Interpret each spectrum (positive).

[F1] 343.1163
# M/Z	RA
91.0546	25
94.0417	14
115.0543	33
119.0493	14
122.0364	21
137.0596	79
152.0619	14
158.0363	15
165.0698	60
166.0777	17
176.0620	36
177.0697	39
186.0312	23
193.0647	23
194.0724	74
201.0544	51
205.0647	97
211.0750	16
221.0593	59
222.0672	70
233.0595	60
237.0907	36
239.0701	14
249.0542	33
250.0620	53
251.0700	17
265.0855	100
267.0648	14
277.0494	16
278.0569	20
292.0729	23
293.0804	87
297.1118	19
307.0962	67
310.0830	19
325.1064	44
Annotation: C19H19O6+; most likely C19H18O6 as [M+H]+. No structure assigned. RT 7.2 min.
Fragment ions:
m/z 307.0962 C19H15O4+ (loss of 2 H2O)
m/z 292.0729 C18H12O4+•
m/z 277.0494 C17H9O4+ (loss of C2H10O2)
m/z 251.0700 C16H11O3+ (loss of C3H8O3)
m/z 239.0701 C15H11O3+
m/z 237.0907 C16H13O2+
m/z 233.0595 C16H9O2+
m/z 222.0672 C15H10O2+•
m/z 221.0593 C15H9O2+
m/z 211.0750 C14H11O2+
m/z 205.0647 C15H9O+
m/z 201.0544 C12H9O3+
m/z 194.0724 C14H10O+•
m/z 193.0647 C14H9O+
m/z 186.0312 C11H6O3+•
m/z 177.0697 C14H9+
m/z 176.0620 C14H8+•
m/z 166.0777 C13H10+•
m/z 165.0698 C13H9+
m/z 158.0363 C10H6O2+•
m/z 152.0619 C12H8+•
m/z 137.0596 C8H9O2+
m/z 122.0364 C7H6O2+•
m/z 119.0493 C8H7O+
m/z 115.0543 C9H7+
m/z 94.0417 C6H6O+•
m/z 91.0546 C7H7+
Chance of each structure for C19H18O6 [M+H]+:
Decarboxylated 8,5'-diferulic acid, COc1cc(C=Cc2cc(C=CC(=O)O)cc(OC)c2O)ccc1O, p=0.06
COc1cc(C=Cc2cc(O)c(OC)cc2C=CC(=O)O)ccc1O, p=0.06
something else, p=0.88

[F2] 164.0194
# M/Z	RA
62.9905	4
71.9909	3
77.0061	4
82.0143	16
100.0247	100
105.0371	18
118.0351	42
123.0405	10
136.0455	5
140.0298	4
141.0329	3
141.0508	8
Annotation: Best ion formula, uncertain: C5H10NOS2+. The call may need more than this one scan. RT 7.1 min.

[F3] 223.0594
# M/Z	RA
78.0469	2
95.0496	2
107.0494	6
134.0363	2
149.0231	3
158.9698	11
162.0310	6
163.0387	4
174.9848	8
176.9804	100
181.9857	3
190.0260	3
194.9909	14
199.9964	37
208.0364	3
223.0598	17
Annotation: Best ion formula, uncertain: C11H11O5+. This ion alone may not settle the call. Much of the strong signal is not assigned to this ion. RT 7.2 min.

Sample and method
Organism: Arabidopsis thaliana
Instrument: Q Exactive
Study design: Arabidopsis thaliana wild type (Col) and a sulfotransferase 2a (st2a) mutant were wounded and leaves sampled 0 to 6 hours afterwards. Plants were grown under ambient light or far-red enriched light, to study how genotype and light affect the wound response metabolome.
Treatment: wounding
Method: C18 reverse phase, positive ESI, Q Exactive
Setting: ambient light
Extract: methanol-water (1:1)
Material: leaves
Time: 0 h after wounding
Genotype: sulfotransferase 2a mutant
Dataset: Athaliana WT mutant 0-6h positive mode
Accession: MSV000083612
